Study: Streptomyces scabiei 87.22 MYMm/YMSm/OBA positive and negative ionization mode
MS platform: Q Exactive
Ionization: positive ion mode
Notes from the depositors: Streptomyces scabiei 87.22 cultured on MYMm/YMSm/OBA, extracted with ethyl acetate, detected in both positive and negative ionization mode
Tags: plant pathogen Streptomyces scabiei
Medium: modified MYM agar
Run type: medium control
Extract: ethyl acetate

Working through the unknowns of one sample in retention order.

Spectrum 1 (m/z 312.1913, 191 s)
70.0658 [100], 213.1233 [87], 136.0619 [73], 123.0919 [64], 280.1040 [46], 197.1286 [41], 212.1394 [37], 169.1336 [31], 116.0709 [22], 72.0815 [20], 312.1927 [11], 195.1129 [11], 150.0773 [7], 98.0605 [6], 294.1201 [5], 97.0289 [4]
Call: Tentatively Val-pro-pro, CC(C)C(N)C(=O)N1CCCC1C(=O)N1CCCC1C(=O)O or a related isomer (C15H25N3O4, [M+H]+). Likely class: Polypeptides. (p = 0.68).
Structure candidates for C15H25N3O4 [M+H]+, most likely first: Val-pro-pro, CC(C)C(N)C(=O)N1CCCC1C(=O)N1CCCC1C(=O)O (0.68) | something else (0.32)
Assigned peaks: m/z 312.1927 C15H26N3O4+ precursor | m/z 213.1233 C10H17N2O3+ (C5H9NO lost) | m/z 212.1394 C10H18N3O2+ | m/z 197.1286 C10H17N2O2+ | m/z 195.1129 C10H15N2O2+ | m/z 169.1336 C9H17N2O+ | m/z 150.0773 C5H12NO4+ | m/z 123.0919 C7H11N2+ | m/z 116.0709 C5H10NO2+ | m/z 98.0605 C5H8NO+ | m/z 97.0289 C5H5O2+ | m/z 72.0815 C4H10N+ | m/z 70.0658 C4H8N+

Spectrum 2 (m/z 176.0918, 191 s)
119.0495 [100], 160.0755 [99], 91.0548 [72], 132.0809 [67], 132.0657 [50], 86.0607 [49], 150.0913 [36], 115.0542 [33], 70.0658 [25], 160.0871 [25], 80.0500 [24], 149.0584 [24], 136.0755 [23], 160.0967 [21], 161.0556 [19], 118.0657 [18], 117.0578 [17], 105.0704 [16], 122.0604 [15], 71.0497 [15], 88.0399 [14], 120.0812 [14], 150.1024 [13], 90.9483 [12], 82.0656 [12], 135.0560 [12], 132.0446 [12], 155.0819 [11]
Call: Ion C7H14NO4+, likely [M+H]+ of C7H13NO4; structure open. Much of the strong signal is not assigned to this ion.

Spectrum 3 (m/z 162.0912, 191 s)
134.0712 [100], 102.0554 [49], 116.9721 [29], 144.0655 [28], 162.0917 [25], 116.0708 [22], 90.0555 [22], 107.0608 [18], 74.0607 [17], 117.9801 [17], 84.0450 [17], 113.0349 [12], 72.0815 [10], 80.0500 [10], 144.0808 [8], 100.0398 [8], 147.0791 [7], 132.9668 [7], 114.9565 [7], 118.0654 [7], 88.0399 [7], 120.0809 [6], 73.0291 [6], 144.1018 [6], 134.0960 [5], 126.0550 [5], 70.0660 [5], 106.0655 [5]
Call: Ion C10H12NO+, likely [M+H]+ of C10H11NO; structure open.

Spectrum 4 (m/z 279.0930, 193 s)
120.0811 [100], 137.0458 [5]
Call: Low-mass fragments fit 137.0458 C5H5N4O+, 120.0811 C8H10N+. Often a marker: 120.0811 (phenylalanine immonium); isomers are possible. Formula candidates: C8H15N4O7+ (68% of fragment height). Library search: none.

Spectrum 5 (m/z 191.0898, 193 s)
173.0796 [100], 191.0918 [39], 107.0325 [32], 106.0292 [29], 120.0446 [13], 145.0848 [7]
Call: Ion formula C11H12NO2+; adduct and structure open. The selected precursor is its M+1 isotope peak.

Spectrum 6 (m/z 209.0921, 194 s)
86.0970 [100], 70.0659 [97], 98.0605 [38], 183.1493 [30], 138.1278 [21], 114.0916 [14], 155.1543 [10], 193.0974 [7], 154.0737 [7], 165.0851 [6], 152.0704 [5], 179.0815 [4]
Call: Best ion formula, uncertain: C10H13N2O3+.

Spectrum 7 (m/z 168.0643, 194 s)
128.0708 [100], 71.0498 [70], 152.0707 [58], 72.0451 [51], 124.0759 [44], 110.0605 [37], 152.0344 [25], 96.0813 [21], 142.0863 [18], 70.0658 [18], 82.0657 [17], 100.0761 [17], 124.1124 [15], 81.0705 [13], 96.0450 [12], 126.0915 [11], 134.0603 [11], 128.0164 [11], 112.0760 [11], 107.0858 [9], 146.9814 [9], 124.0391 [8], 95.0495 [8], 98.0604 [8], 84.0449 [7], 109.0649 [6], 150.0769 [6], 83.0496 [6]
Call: Low-mass fragments fit 152.0707 C8H10NO2+, 128.0708 C6H10NO2+, 124.0759 C7H10NO+, 124.0391 C6H6NO2+, 112.0760 C6H10NO+, 110.0605 C6H8NO+, 109.0649 C7H9O+, 100.0761 C5H10NO+, 98.0604 C5H8NO+, 96.0813 C6H10N+, 96.0450 C5H6NO+, 95.0495 C6H7O+, 84.0449 C4H6NO+, 83.0496 C5H7O+, 82.0657 C5H8N+, 81.0705 C6H9+. Formula: undetermined. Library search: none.

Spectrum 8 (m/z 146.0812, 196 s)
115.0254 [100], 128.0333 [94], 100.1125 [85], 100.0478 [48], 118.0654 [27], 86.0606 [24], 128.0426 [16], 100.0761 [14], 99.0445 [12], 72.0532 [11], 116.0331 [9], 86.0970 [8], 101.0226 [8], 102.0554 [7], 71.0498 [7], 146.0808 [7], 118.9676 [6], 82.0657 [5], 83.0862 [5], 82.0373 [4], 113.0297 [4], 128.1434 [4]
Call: Ion C6H12NO3+, likely [M+H]+ of C6H11NO3; structure open.

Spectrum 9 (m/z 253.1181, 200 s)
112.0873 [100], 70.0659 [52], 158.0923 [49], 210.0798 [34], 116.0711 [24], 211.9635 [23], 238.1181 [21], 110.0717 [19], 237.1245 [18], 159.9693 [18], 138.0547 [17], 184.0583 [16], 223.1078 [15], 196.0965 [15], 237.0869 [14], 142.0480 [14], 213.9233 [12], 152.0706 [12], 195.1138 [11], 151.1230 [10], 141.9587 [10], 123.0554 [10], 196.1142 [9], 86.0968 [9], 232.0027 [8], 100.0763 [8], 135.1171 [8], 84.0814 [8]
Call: Best ion formula, uncertain: C12H17N2O4+. This ion alone may not settle the call.

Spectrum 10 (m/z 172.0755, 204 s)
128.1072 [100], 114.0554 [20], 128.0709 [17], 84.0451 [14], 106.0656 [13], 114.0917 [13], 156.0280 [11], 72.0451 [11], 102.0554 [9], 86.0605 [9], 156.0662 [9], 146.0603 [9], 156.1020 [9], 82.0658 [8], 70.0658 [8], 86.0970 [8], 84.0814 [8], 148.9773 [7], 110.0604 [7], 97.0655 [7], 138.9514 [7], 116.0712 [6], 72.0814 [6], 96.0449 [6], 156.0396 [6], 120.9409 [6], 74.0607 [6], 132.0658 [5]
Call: Ion formula C11H10NO+; adduct and structure open. This ion alone may not settle the call. Much of the strong signal is not assigned to this ion.

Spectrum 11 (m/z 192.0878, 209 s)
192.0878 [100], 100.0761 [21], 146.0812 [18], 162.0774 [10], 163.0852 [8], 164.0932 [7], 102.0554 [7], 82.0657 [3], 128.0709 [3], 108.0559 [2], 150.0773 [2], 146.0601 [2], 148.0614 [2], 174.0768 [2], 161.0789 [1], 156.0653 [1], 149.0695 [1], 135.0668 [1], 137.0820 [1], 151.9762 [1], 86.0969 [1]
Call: Ion C8H10N5O+, likely [M+H]+ of C8H9N5O; structure open.

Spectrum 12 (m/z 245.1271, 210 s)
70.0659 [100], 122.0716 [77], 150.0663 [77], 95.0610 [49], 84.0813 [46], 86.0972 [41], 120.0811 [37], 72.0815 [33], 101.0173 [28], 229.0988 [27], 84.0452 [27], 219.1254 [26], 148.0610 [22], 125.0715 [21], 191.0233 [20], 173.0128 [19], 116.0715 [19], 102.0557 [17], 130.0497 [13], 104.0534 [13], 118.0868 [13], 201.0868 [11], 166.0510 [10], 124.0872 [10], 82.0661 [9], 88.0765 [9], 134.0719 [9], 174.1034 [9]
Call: Low-mass fragments fit 125.0715 C6H9N2O+, 124.0872 C6H10N3+, 122.0716 C6H8N3+, 120.0811 C8H10N+, 118.0868 C5H12NO2+, 95.0610 C5H7N2+, 84.0813 C5H10N+. Often a marker: 120.0811 (phenylalanine immonium), 84.0813 (lysine or pipecolate immonium); isomers are possible. Formula: undetermined. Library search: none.

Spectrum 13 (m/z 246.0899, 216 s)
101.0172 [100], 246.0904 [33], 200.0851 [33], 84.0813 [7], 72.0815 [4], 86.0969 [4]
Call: Ion C9H16N3O3S+, likely [M+H]+ of C9H15N3O3S; structure open. Likely class: Carboxylic acids and derivatives. (p = 0.83).
Structure candidates for C9H15N3O3S [M+H]+, most likely first: CC(C)C(NC(=O)C1CSC(N)=N1)C(=O)O (in silico) (0.21) | something else (0.79)
Assigned peaks: m/z 246.0904 C9H16N3O3S+ precursor | m/z 200.0851 C8H14N3OS+ (CH2O2 lost) | m/z 101.0172 C3H5N2S+ | m/z 86.0969 C5H12N+ | m/z 84.0813 C5H10N+ | m/z 72.0815 C4H10N+

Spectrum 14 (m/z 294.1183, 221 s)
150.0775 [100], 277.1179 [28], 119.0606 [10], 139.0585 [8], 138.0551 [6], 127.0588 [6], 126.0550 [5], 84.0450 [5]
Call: Ion formula C11H20NO8+; adduct and structure open. This scan alone may not settle the call.

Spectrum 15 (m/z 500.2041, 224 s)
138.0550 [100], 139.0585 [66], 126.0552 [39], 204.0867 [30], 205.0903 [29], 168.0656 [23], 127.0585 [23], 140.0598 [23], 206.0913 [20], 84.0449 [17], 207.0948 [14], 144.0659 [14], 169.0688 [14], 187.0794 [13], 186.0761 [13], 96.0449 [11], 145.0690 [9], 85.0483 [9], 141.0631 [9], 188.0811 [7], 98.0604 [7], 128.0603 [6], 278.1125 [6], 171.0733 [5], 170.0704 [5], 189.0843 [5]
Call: Low-mass fragments fit 168.0656 C8H10NO3+, 144.0659 C6H10NO3+, 138.0550 C7H8NO2+, 126.0552 C6H8NO2+, 98.0604 C5H8NO+, 96.0449 C5H6NO+, 84.0449 C4H6NO+. Often a marker: 84.0449 (glutamate or glutamine fragment); isomers are possible. Formula: undetermined. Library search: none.

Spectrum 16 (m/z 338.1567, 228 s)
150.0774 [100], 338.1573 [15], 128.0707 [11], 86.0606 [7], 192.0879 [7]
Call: Ion C13H20N7O4+, likely [M+H]+ of C13H19N7O4; structure open. Likely class: Purine nucleosides. (p = 0.82).
Assigned peaks: m/z 338.1573 C13H20N7O4+ precursor | m/z 192.0879 C8H10N5O+ | m/z 150.0774 C6H8N5+ | m/z 128.0707 C6H10NO2+ | m/z 86.0606 C4H8NO+

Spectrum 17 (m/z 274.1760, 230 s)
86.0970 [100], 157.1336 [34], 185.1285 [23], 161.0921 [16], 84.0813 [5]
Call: Ion C12H24N3O4+, likely [M+H]+ of C12H23N3O4; structure open. Likely class: Polypeptides. (p = 0.98).
Structure candidates for C12H23N3O4 [M+H]+, most likely first: Ile-Ala-Ala, CCC(C)C(N)C(=O)NC(C)C(=O)NC(C)C(=O)O (0.13) | Leu-Ala-Ala, CC(C)CC(N)C(=O)NC(C)C(=O)NC(C)C(=O)O (0.07) | Ala-Ile-Ala, CCC(C)C(NC(=O)C(C)N)C(=O)NC(C)C(=O)O (0.05) | Ala-Leu-Ala, CC(C)CC(NC(=O)C(C)N)C(=O)NC(C)C(=O)O (0.03) | something else (0.72)
Assigned peaks: m/z 185.1285 C9H17N2O2+ (C3H7NO2 lost) | m/z 161.0921 C6H13N2O3+ | m/z 157.1336 C8H17N2O+ | m/z 86.0970 C5H12N+ | m/z 84.0813 C5H10N+

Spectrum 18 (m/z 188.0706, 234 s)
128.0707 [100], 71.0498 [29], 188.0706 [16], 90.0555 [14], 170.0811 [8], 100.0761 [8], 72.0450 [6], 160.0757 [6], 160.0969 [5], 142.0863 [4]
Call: Ion formula C11H10NO2+; adduct and structure open.

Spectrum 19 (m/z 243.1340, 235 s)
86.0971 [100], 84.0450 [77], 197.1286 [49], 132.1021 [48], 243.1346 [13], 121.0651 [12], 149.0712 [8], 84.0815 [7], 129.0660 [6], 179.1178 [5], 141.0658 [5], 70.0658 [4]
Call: Ion C11H19N2O4+, likely [M+H]+ of C11H18N2O4; structure open. Likely class: Carboxylic acids and derivatives. (p = 0.81).
Structure candidates for C11H18N2O4 [M+H]+, most likely first: 3-(5-butan-2-yl-3,6-dioxopiperazin-2-yl)propanoic acid, CCC(C)C1NC(=O)C(CCC(=O)O)NC1=O (0.04) | PyroglutamylIsoleucine, CCC(C)C(NC(=O)C1CCC(=O)N1)C(=O)O (0.04) | Pyroglutamylleucine, CC(C)CC(NC(=O)C1CCC(=O)N1)C(=O)O (0.04) | something else (0.88)
Assigned peaks: m/z 243.1346 C11H19N2O4+ precursor | m/z 197.1286 C10H17N2O2+ (CH2O2 lost) | m/z 179.1178 C10H15N2O+ (CH2O2 + H2O lost) | m/z 149.0712 C8H9N2O+ (C3H10O3 lost) | m/z 141.0658 C6H9N2O2+ | m/z 132.1021 C6H14NO2+ | m/z 129.0660 C5H9N2O2+ | m/z 121.0651 C8H9O+ | m/z 86.0971 C5H12N+ | m/z 84.0815 C5H10N+ | m/z 84.0450 C4H6NO+ | m/z 70.0658 C4H8N+
